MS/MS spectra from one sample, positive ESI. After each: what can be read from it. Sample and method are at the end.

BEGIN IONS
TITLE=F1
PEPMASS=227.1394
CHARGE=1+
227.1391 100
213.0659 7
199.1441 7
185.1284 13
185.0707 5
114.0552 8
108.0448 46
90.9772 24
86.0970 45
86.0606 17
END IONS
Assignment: Tentatively cyclo(L-Leu-L-4-Hyp), CC(C)CC1NC(=O)C2CC(O)CN2C1=O or a related isomer (C11H18N2O3, [M+H]+). Class: Carboxylic acids and derivatives. Confidence 0.53. Eluted at 278 s.
Structure candidates for C11H18N2O3 [M+H]+, most likely first: 0.09 cyclo(L-Leu-L-4-Hyp), CC(C)CC1NC(=O)C2CC(O)CN2C1=O | 0.03 CCC(C)C1NC(=O)C2CC(O)CN2C1=O | 0.88 other
Peak formulas, by exact mass: 227.1391 C11H19N2O3+ (precursor) | 199.1441 C10H19N2O2+ loss of CO | 185.1284 C9H17N2O2+ loss of C2H2O | 114.0552 C5H8NO2+ | 108.0448 C6H6NO+ | 86.0970 C5H12N+ | 86.0606 C4H8NO+

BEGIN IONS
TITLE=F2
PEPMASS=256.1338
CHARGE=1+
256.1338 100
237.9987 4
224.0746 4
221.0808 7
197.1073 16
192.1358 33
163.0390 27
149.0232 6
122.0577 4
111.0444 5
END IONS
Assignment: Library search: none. No formula scored well. By mass alone: 111.0444 C6H7O2+. Eluted at 279 s.

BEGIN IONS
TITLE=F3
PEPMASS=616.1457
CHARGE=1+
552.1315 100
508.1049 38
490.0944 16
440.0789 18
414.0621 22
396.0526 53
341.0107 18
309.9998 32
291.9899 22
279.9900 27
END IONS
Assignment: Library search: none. Formula candidates: C20H30N3O19+ 0.44. Precursor loses CH2O2 + H2O to 552.1315. Eluted at 297 s.

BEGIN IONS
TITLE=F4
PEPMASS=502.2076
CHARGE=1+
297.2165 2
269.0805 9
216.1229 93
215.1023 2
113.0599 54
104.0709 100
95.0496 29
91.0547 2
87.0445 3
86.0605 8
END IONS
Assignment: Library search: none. Formula candidates: C26H32NO9+ 0.81. Assuming C26H32NO9+: fragment formulas: 269.0805 C16H13O4+, 216.1229 C10H18NO4+, 113.0599 C6H9O2+, 95.0496 C6H7O+. Eluted at 289 s.

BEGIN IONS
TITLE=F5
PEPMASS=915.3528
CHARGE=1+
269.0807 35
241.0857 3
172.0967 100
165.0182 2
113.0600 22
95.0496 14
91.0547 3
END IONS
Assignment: Tentative composition C48H55N2O16+. This ion alone may not settle the call. Confidence 0.71. Eluted at 293 s.
Peak formulas, by exact mass: 269.0807 C16H13O4+ | 172.0967 C8H14NO3+ | 113.0600 C6H9O2+ | 95.0496 C6H7O+

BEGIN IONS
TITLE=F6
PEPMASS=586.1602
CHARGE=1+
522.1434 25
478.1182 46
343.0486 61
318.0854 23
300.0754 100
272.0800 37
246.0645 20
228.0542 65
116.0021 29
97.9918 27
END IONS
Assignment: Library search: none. No formula scored well. Precursor loses CH2O2 + H2O to 522.1434. Eluted at 291 s.

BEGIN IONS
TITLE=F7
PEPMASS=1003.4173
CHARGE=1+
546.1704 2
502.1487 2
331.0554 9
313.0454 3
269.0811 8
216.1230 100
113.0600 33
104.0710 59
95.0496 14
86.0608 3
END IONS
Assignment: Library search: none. No formula scored well. By mass alone: 113.0600 C6H9O2+, 104.0710 C4H10NO2+, 95.0496 C6H7O+. Eluted at 293 s.

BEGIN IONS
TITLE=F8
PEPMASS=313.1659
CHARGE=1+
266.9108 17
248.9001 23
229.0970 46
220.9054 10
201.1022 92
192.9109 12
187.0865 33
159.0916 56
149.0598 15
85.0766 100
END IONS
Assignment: Tentative composition C17H21N4O2+. Confidence 0.57. Eluted at 288 s.
Peak formulas, by exact mass: 229.0970 C13H13N2O2+ loss of C4H8N2 | 201.1022 C12H13N2O+ | 187.0865 C11H11N2O+ | 159.0916 C10H11N2+ | 149.0598 C9H9O2+ | 85.0766 C4H9N2+

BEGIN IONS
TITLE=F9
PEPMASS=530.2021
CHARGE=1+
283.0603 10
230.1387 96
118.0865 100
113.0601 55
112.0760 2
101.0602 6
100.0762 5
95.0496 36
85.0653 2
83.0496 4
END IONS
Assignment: Tentative composition C27H32NO10+. Confidence 0.82. Eluted at 282 s.
Peak formulas, by exact mass: 283.0603 C16H11O5+ | 230.1387 C11H20NO4+ | 118.0865 C5H12NO2+ | 113.0601 C6H9O2+ | 101.0602 C5H9O2+ | 100.0762 C5H10NO+ | 95.0496 C6H7O+

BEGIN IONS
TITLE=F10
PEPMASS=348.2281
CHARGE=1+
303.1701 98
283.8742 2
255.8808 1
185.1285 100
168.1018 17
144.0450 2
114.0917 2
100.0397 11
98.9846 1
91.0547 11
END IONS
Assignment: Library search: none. Formula candidates: C19H30N3O3+ 0.84. Top candidate: [M+H]+ of C19H29N3O3. Assuming C19H30N3O3+: assigned ions: 303.1701 C17H23N2O3+, 185.1285 C9H17N2O2+, 168.1018 C9H14NO2+, 100.0397 C4H6NO2+, 91.0547 C7H7+. Precursor loses C2H7N to 303.1701. Eluted at 282 s.

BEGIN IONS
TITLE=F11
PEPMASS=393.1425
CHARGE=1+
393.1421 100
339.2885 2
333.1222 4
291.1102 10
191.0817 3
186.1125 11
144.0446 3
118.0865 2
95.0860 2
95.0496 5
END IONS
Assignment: Tentative composition C20H22N2NaO5+. Confidence 0.59. Eluted at 288 s.
Peak formulas, by exact mass: 393.1421 C20H22N2NaO5+ (precursor) | 333.1222 C18H18N2NaO3+ loss of C2H4O2 | 291.1102 C16H16N2NaO2+ | 191.0817 C10H11N2O2+ | 186.1125 C9H16NO3+ | 144.0446 C9H6NO+ | 118.0865 C5H12NO2+ | 95.0860 C7H11+ | 95.0496 C6H7O+

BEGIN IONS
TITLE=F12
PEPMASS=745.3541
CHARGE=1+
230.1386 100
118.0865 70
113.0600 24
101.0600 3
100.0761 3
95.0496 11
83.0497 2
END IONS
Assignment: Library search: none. Formula candidates: C38H53N2O13+ 0.09. By mass alone: 118.0865 C5H12NO2+, 113.0600 C6H9O2+, 95.0496 C6H7O+. Eluted at 296 s.

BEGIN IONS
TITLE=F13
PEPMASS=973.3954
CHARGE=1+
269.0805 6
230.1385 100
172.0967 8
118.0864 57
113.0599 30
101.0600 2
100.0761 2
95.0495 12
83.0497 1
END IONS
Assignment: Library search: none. No formula scored well. By mass alone: 118.0864 C5H12NO2+, 113.0599 C6H9O2+, 95.0495 C6H7O+. Eluted at 295 s.

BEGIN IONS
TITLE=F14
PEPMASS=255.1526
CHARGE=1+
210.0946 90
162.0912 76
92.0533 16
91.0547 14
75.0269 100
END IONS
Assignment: Tentative composition C13H23N2OS+. Confidence 0.56. Eluted at 284 s.
Peak formulas, by exact mass: 210.0946 C11H16NOS+ loss of C2H7N | 162.0912 C10H12NO+ loss of C3H11NS | 92.0533 C3H10NS+ | 91.0547 C7H7+ | 75.0269 C3H7S+

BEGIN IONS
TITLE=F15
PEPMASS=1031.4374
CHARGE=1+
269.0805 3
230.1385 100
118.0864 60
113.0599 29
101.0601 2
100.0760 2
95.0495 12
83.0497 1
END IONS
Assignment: C54H67N2O18+; most likely C27H33NO9 as [2M+H]+. No structure assigned. This ion alone may not settle the call. Confidence 0.85. Eluted at 298 s.
Peak formulas, by exact mass: 230.1385 C11H20NO4+ | 118.0864 C5H12NO2+ | 113.0599 C6H9O2+ | 95.0495 C6H7O+

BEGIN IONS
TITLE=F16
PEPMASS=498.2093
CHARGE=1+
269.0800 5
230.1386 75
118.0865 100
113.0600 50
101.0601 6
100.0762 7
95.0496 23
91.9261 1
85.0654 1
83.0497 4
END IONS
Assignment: Tentative composition C27H32NO8+. This ion alone may not settle the call. Confidence 0.55. Eluted at 298 s.
Peak formulas, by exact mass: 269.0800 C16H13O4+ | 230.1386 C11H20NO4+ | 118.0865 C5H12NO2+ | 113.0600 C6H9O2+ | 101.0601 C5H9O2+ | 100.0762 C5H10NO+ | 95.0496 C6H7O+

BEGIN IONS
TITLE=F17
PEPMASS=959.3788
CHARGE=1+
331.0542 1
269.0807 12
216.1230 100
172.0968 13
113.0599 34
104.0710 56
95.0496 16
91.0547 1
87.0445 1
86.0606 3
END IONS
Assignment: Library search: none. No formula scored well. By mass alone: 113.0599 C6H9O2+, 104.0710 C4H10NO2+, 95.0496 C6H7O+. Eluted at 293 s.

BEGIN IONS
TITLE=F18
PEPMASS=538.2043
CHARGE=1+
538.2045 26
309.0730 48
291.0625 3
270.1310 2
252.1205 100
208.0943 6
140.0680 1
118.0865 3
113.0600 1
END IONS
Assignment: Tentatively Actinoflavoside, CC(O)C(C)C(=O)NC1CC(Oc2cc(CO)c3c(c2O)OC(c2ccccc2)CC3=O)OC(C)C1O or a related isomer (C27H33NO9, [M+Na]+). Confidence 0.52. Eluted at 301 s.
Structure candidates for C27H33NO9 [M+Na]+, most likely first: 0.45 Actinoflavoside, CC(O)C(C)C(=O)NC1CC(Oc2cc(CO)c3c(c2O)OC(c2ccccc2)CC3=O)OC(C)C1O | 0.55 other
Peak formulas, by exact mass: 538.2045 C27H33NNaO9+ (precursor) | 309.0730 C16H14NaO5+ | 252.1205 C11H19NNaO4+ | 208.0943 C9H15NNaO3+

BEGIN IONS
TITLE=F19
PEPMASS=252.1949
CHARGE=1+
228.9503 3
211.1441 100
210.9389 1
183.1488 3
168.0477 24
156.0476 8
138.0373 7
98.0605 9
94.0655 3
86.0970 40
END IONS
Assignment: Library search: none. No formula scored well. By mass alone: 98.0605 C5H8NO+, 86.0970 C5H12N+. Commonly read as 86.0970 (leucine or isoleucine immonium), though other structures fit. Eluted at 291 s.

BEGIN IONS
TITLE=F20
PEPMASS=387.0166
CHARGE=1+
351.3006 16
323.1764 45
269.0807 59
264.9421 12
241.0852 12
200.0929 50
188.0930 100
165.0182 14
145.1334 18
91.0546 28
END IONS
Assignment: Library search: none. No formula scored well. By mass alone: 91.0546 C7H7+. Commonly read as 91.0546 (benzyl or tropylium), though other structures fit. Eluted at 279 s.

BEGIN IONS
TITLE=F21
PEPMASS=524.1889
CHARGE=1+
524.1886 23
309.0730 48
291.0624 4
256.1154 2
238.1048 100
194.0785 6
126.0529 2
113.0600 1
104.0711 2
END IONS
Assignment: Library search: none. Formula candidates: C26H31NNaO9+ 0.48. Eluted at 289 s.

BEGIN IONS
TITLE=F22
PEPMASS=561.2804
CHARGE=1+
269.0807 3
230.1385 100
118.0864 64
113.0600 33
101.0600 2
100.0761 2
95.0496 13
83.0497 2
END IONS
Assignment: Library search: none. Formula candidates: C29H41N2O9+ 0.19. By mass alone: 118.0864 C5H12NO2+, 113.0600 C6H9O2+, 95.0496 C6H7O+. Eluted at 296 s.

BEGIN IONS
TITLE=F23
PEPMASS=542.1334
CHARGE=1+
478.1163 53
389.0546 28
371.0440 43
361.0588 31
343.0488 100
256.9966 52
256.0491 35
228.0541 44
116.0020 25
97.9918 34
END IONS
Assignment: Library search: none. No formula scored well. Precursor loses CH2O2 + H2O to 478.1163. Eluted at 292 s.

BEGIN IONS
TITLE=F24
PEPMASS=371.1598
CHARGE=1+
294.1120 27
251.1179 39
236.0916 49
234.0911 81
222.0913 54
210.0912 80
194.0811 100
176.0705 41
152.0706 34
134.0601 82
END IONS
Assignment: Tentative composition C20H23N2O5+. Confidence 0.78. Eluted at 281 s.
Peak formulas, by exact mass: 294.1120 C18H16NO3+ loss of C2H7NO2 | 251.1179 C16H15N2O+ | 236.0916 C12H14NO4+ | 234.0911 C16H12NO+ | 222.0913 C15H12NO+ | 210.0912 C14H12NO+ | 194.0811 C10H12NO3+ | 176.0705 C10H10NO2+ | 152.0706 C8H10NO2+ | 134.0601 C8H8NO+

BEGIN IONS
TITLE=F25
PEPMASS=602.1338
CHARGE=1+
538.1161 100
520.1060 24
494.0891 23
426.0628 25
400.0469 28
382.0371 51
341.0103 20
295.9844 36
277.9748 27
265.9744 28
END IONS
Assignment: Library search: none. No formula scored well. Precursor loses CH2O2 + H2O to 538.1161. Eluted at 292 s.

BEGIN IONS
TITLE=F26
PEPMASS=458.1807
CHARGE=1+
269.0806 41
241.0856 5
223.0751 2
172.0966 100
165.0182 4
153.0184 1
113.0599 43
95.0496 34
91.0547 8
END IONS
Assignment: Tentative composition C24H28NO8+. Confidence 0.78. Eluted at 289 s.
Peak formulas, by exact mass: 269.0806 C16H13O4+ | 241.0856 C15H13O3+ | 172.0966 C8H14NO3+ | 165.0182 C8H5O4+ | 113.0599 C6H9O2+ | 95.0496 C6H7O+ | 91.0547 C7H7+

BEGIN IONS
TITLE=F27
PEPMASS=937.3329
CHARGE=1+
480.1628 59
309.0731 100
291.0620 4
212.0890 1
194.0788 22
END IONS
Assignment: C48H54N2NaO16+; most likely C24H27NO8 as [2M+Na]+. No structure assigned. This ion alone may not settle the call. Confidence 0.74. Eluted at 293 s.
Peak formulas, by exact mass: 194.0788 C8H13NNaO3+

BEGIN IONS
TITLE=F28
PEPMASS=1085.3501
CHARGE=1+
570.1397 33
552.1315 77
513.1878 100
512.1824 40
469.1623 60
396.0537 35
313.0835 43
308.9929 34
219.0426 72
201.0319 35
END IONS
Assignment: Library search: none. No formula scored well. Eluted at 301 s.

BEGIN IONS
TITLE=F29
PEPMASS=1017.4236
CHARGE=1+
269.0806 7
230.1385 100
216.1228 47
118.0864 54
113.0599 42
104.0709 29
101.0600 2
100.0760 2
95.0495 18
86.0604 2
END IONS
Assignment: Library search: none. No formula scored well. By mass alone: 118.0864 C5H12NO2+, 113.0599 C6H9O2+, 104.0709 C4H10NO2+, 95.0495 C6H7O+. Eluted at 295 s.

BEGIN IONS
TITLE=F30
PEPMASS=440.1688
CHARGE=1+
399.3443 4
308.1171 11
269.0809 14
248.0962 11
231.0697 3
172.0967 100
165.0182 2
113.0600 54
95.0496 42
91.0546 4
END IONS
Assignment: Tentative composition C24H26NO7+. This ion alone may not settle the call. Confidence 0.54. Eluted at 294 s.
Peak formulas, by exact mass: 269.0809 C16H13O4+ | 172.0967 C8H14NO3+ | 113.0600 C6H9O2+ | 95.0496 C6H7O+ | 91.0546 C7H7+

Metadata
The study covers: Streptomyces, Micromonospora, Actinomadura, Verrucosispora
Mass spectrometer: Q Exactive
Study design: Marine actinomycete strains isolated from sediments were cultured under identical conditions and their ethyl acetate crude extracts profiled by untargeted LC-MS/MS. The study compares metabolite profiles across strains and genera to assess the influence of taxonomy.
Run details: material: bacterial culture crude extract; strain: PTE-028; medium: medium A1; time: 7 days; method: Q Exactive, C18, positive mode; extract: ethyl acetate
Dataset: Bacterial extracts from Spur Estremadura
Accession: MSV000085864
